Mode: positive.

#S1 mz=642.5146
INTENSE (> 30 %):
57.0706 [C4H9+], 89.0602 [C4H9O2+], 133.0857 [C6H13O3+]
MODERATE (10–30 %):
71.0862 [C5H11+], 85.1016 [C6H13+], 130.0863, 177.1125 [C8H17O4+]
FAINT (≤ 10 %):
87.0446 [C4H7O2+], 283.2036, 336.8689
What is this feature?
Tentatively CCCCCCCCCCCCCCCOCCOCCOCCOCCOCCOCCOCCOCCOCCO or a related isomer (C33H68O10, [M+NH4]+). Energy setting: 27.5.
Possible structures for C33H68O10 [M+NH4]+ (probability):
- CCCCCCCCCCCCCCCOCCOCCOCCOCCOCCOCCOCCOCCOCCO, p=57%
- not listed, p=43%

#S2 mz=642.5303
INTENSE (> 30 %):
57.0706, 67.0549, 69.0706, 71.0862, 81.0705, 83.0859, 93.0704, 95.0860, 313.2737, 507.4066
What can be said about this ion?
Fragments with one fitting formula: 95.0860 C7H11+, 93.0704 C7H9+, 83.0859 C6H11+, 81.0705 C6H9+. Formula: undetermined. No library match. Energy setting: 27.5.

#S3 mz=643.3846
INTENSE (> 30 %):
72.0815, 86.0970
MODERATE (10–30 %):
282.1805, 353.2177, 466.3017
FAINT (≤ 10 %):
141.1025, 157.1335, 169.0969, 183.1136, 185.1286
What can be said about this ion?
Fragments with one fitting formula: 157.1335 C8H17N2O+, 141.1025 C7H13N2O+, 86.0970 C5H12N+. Formula: undetermined. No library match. Energy setting: 27.5.

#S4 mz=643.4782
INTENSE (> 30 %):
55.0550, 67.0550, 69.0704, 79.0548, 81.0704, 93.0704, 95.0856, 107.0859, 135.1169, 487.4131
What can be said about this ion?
Fragments with one fitting formula: 135.1169 C10H15+, 107.0859 C8H11+, 95.0856 C7H11+, 93.0704 C7H9+, 81.0704 C6H9+, 79.0548 C6H7+, 69.0704 C5H9+. Formula: undetermined. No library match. Energy setting: 27.5.

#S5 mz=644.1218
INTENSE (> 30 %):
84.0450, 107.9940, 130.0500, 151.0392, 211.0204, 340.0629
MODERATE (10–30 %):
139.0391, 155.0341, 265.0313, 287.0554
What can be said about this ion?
Fragments with one fitting formula: 155.0341 C7H7O4+, 139.0391 C7H7O3+, 130.0500 C5H8NO3+, 84.0450 C4H6NO+. Formula: undetermined. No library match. Energy setting: 27.5.

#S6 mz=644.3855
INTENSE (> 30 %):
57.0707 [C4H9+], 71.0862 [C5H11+], 95.0860 [C7H11+], 285.2421 [C17H33O3+], 303.2531 [C17H35O4+]
MODERATE (10–30 %):
85.0290 [C4H5O2+], 85.1016 [C6H13+], 91.0393 [C3H7O3+], 109.1016 [C8H13+], 211.2059 [C14H27O+]
What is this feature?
Best ion formula, uncertain: C29H58NO14+. Energy setting: 27.5.

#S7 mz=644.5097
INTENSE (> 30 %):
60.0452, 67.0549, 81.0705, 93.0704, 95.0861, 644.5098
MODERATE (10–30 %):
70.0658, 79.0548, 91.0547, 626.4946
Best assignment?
Fragments with one fitting formula: 95.0861 C7H11+, 93.0704 C7H9+, 91.0547 C7H7+, 81.0705 C6H9+, 79.0548 C6H7+. Formula: undetermined. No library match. Energy setting: 27.5.

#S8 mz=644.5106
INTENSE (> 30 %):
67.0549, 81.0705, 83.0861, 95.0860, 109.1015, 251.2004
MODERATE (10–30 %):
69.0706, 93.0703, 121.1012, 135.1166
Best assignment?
Fragments with one fitting formula: 135.1166 C10H15+, 121.1012 C9H13+, 109.1015 C8H13+, 95.0860 C7H11+, 93.0703 C7H9+, 83.0861 C6H11+, 81.0705 C6H9+. Formula: undetermined. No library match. Energy setting: 27.5.

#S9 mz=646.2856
INTENSE (> 30 %):
137.0597 [C8H9O2+]
MODERATE (10–30 %):
91.0547 [C7H7+], 131.0491 [C9H7O+], 133.0282 [C8H5O2+], 161.0596 [C10H9O2+], 187.0755 [C12H11O2+], 347.1278 [C22H19O4+], 471.1795, 501.1895, 561.2097
What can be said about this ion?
Best ion formula, uncertain: C33H44NO12+. Energy setting: 27.5.

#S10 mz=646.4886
INTENSE (> 30 %):
67.0549 [C5H7+], 69.0706 [C5H9+], 81.0705 [C6H9+], 83.0862 [C6H11+], 93.0705 [C7H9+], 95.0862 [C7H11+], 121.1018 [C9H13+], 135.1173 [C10H15+], 325.2365, 343.2477 [C19H35O5+]
Which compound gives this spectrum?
Best ion formula, uncertain: C35H68NO9+. Energy setting: 27.5.

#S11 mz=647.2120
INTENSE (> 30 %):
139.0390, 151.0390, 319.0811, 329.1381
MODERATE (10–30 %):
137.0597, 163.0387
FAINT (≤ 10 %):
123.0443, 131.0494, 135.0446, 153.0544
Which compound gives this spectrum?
Ranked ion formulas (unconfirmed): C35H35O12+ 0.75. If right, neutral C35H34O12, [M+H]+. If C35H35O12+: main product ions: 329.1381 C19H21O5+, 319.0811 C16H15O7+, 163.0387 C9H7O3+, 153.0544 C8H9O3+, 151.0390 C8H7O3+, 139.0390 C7H7O3+, 137.0597 C8H9O2+, 135.0446 C8H7O2+, 131.0494 C9H7O+, 123.0443 C7H7O2+. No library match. Energy setting: 27.5.

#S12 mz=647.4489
INTENSE (> 30 %):
647.4491 [C36H64NaO8+ (precursor)]
FAINT (≤ 10 %):
128.0646, 147.1216, 527.4085, 587.4272 [C34H60NaO6+ (loss of C2H4O2)]
Which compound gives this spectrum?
Best ion formula, uncertain: C36H64NaO8+. Energy setting: 27.5.

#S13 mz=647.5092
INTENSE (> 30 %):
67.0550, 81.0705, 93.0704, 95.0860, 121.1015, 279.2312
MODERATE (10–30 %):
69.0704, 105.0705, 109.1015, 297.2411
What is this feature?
Fragments with one fitting formula: 121.1015 C9H13+, 109.1015 C8H13+, 105.0705 C8H9+, 95.0860 C7H11+, 93.0704 C7H9+, 69.0704 C5H9+. Formula: undetermined. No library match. Energy setting: 27.5.

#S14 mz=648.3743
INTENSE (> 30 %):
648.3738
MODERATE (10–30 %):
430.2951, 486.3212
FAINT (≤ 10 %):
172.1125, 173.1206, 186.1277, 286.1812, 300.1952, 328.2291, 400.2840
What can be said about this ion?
Losses from the precursor: C6H10O5 to 486.3212. Fragments with one fitting formula: 172.1125 C12H14N+. Formula: undetermined. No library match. Energy setting: 27.5.

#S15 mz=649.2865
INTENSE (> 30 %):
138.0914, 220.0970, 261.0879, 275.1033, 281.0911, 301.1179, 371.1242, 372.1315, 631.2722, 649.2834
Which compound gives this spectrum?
Fragments with one fitting formula: 138.0914 C8H12NO+. Formula: undetermined. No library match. Energy setting: 27.5.

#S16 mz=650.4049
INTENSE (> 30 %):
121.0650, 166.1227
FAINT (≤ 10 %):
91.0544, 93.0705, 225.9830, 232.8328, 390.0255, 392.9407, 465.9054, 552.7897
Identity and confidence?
Ranked ion formulas (unconfirmed): C39H56NO7+ 0.76. If right, neutral C39H55NO7, [M+H]+. If C39H56NO7+: fragment formulas: 166.1227 C10H16NO+, 121.0650 C8H9O+, 93.0705 C7H9+, 91.0544 C7H7+. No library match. Energy setting: 27.5.

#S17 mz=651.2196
INTENSE (> 30 %):
57.0705 [C4H9+], 103.0544 [C8H7+], 131.0490 [C9H7O+], 177.0545 [C10H9O3+], 651.2159 [C36H36NaO10+ (precursor)]
MODERATE (10–30 %):
91.0545 [C7H7+], 105.0706 [C8H9+], 133.0650 [C9H9O+], 137.0597 [C8H9O2+], 149.0604 [C9H9O2+]
Which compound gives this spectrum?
Best ion formula, uncertain: C36H36NaO10+. Energy setting: 27.5.
Possible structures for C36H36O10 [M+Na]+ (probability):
- Gnidicin, C=C(C)C12OC3(c4ccccc4)OC1C1C4OC4(CO)C(O)C4(O)C(=O)C(C)=CC4C1(O3)C(C)C2OC(=O)C=Cc1ccccc1, p=38%
- not listed, p=62%

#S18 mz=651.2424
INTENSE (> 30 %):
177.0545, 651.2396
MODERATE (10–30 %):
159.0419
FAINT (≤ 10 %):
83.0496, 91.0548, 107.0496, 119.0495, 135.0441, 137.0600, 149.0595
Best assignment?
Fragments with one fitting formula: 137.0600 C8H9O2+, 107.0496 C7H7O+, 91.0548 C7H7+, 83.0496 C5H7O+. Formula: undetermined. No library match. Energy setting: 27.5.

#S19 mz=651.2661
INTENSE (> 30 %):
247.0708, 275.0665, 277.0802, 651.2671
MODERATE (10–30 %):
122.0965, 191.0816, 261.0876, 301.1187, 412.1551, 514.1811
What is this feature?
Fragments with one fitting formula: 122.0965 C8H12N+. Formula: undetermined. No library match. Energy setting: 27.5.

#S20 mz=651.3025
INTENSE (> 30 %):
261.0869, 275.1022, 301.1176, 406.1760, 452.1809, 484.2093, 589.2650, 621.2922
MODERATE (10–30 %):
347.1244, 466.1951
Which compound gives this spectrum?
Losses from the precursor: CH2O to 621.2922. Formula: undetermined. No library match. Energy setting: 27.5.

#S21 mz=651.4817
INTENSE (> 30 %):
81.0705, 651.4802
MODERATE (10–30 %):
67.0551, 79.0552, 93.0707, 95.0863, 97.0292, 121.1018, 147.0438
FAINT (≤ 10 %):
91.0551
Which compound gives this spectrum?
Fragments with one fitting formula: 121.1018 C9H13+. Formula: undetermined. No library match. Energy setting: 27.5.

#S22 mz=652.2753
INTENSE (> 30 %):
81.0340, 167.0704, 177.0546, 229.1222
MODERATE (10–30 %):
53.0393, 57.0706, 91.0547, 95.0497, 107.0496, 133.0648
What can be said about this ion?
Fragments with one fitting formula: 107.0496 C7H7O+, 95.0497 C6H7O+, 91.0547 C7H7+, 81.0340 C5H5O+. Ranked ion formulas (unconfirmed): C35H42NO11+ 0.44. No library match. Energy setting: 27.5.

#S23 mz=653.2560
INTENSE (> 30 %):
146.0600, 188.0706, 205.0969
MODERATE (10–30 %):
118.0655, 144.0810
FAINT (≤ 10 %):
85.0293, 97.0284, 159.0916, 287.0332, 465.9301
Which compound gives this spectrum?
Fragments with one fitting formula: 159.0916 C10H11N2+, 144.0810 C10H10N+, 118.0655 C8H8N+, 97.0284 C5H5O2+. Ranked ion formulas (unconfirmed): C31H45N2O9S2+ 0.21. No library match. Energy setting: 27.5.

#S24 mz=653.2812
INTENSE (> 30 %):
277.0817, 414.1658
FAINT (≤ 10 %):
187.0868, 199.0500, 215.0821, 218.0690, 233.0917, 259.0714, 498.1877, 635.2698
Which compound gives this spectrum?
Ranked ion formulas (unconfirmed): C33H41N4O10+ 0.09. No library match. Energy setting: 27.5.

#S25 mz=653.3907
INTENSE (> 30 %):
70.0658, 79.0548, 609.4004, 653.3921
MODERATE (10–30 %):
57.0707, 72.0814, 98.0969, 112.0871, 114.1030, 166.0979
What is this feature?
Losses from the precursor: CO2 to 609.4004. Fragments with one fitting formula: 166.0979 C8H12N3O+, 114.1030 C5H12N3+, 112.0871 C5H10N3+, 98.0969 C6H12N+, 79.0548 C6H7+, 72.0814 C4H10N+. Formula: undetermined. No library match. Energy setting: 27.5.

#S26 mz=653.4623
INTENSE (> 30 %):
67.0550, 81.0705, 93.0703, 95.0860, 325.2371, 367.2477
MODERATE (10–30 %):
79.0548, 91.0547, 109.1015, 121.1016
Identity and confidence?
Fragments with one fitting formula: 121.1016 C9H13+, 109.1015 C8H13+, 95.0860 C7H11+, 93.0703 C7H9+, 91.0547 C7H7+, 81.0705 C6H9+, 79.0548 C6H7+. Formula: undetermined. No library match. Energy setting: 27.5.

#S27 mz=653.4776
INTENSE (> 30 %):
67.0549 [C5H7+], 81.0705 [C6H9+], 95.0860 [C7H11+], 147.0441 [C9H7O2+]
MODERATE (10–30 %):
83.0861 [C6H11+], 91.0545 [C7H7+], 93.0704 [C7H9+], 109.1016 [C8H13+], 119.0493 [C8H7O+], 135.1169 [C10H15+]
What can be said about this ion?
Best ion formula, uncertain: C41H65O6+. Energy setting: 27.5.

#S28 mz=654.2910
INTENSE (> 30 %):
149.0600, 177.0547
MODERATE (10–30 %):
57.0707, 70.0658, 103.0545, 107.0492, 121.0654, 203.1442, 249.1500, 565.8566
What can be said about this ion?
Fragments with one fitting formula: 121.0654 C8H9O+, 107.0492 C7H7O+, 103.0545 C8H7+. Formula: undetermined. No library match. Energy setting: 27.5.

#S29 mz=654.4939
INTENSE (> 30 %):
67.0549 [C5H7+], 81.0705 [C6H9+], 91.0549 [C7H7+], 93.0704 [C7H9+], 95.0859 [C7H11+], 105.0703 [C8H9+], 109.1016 [C8H13+], 121.1011 [C9H13+], 559.4373 [C35H59O5+ (loss of C2H9NO3)], 577.4426
What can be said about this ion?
Best ion formula, uncertain: C37H68NO8+. Energy setting: 27.5.

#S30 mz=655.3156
INTENSE (> 30 %):
83.0497 [C5H7O+], 181.0262 [C5H10O5P+], 599.2562
MODERATE (10–30 %):
57.0707 [C4H9+], 175.0161 [C6H8O4P+], 227.0471 [C10H12O4P+], 313.1211 [C15H22O5P+], 369.1828 [C19H30O5P+], 543.1906 [C25H37O9P2+ (loss of C8H16)], 655.3135 [C33H53O9P2+ (precursor)]
What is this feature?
Best ion formula, uncertain: C33H53O9P2+. Energy setting: 27.5.
Possible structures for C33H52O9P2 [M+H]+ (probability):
- CC(C)(C)c1ccc(OP(=O)(O)OCC2(CO)COP(=O)(Oc3ccc(C(C)(C)C)cc3C(C)(C)C)OC2)c(C(C)(C)C)c1 (in silico), p=13%
- not listed, p=87%

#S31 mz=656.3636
INTENSE (> 30 %):
55.0550 [C4H7+], 67.0549 [C5H7+], 91.0544 [C7H7+], 97.1016 [C7H13+], 117.0701 [C9H9+], 131.0853 [C10H11+], 189.1126 [C9H17O4+], 215.1440 [C15H19O+], 441.2610, 459.2722
Best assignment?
Best ion formula, uncertain: C33H54NO12+. Energy setting: 27.5.

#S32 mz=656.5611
INTENSE (> 30 %):
81.0705 [C6H9+], 91.0546 [C7H7+], 93.0702 [C7H9+], 95.0860 [C7H11+], 105.0702 [C8H9+], 107.0859 [C8H11+], 109.1014 [C8H13+], 119.0859 [C9H11+], 121.1014 [C9H13+], 133.1014 [C10H13+]
What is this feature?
C42H74NO4+; most likely C42H70O4 as [M+NH4]+. No structure assigned. Energy setting: 27.5.

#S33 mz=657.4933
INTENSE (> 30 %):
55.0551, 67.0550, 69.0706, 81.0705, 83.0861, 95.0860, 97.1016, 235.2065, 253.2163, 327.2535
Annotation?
Fragments with one fitting formula: 97.1016 C7H13+, 95.0860 C7H11+, 83.0861 C6H11+, 81.0705 C6H9+. Formula: undetermined. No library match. Energy setting: 27.5.

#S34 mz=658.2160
INTENSE (> 30 %):
131.0492 [C9H7O+], 137.0597 [C8H9O2+]
MODERATE (10–30 %):
103.0547 [C8H7+], 122.0272 [C3H8NO2S+], 149.0599 [C9H9O2+], 153.0549 [C8H9O3+], 163.0750 [C10H11O2+], 177.0542 [C10H9O3+], 311.1268, 434.1125 [C17H24NO10S+]
Which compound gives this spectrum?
Best ion formula, uncertain: C29H40NO14S+. Energy setting: 27.5.

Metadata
Organism listed for the study: Ginkgo biloba
Mass spectrometer: Q Exactive
Project: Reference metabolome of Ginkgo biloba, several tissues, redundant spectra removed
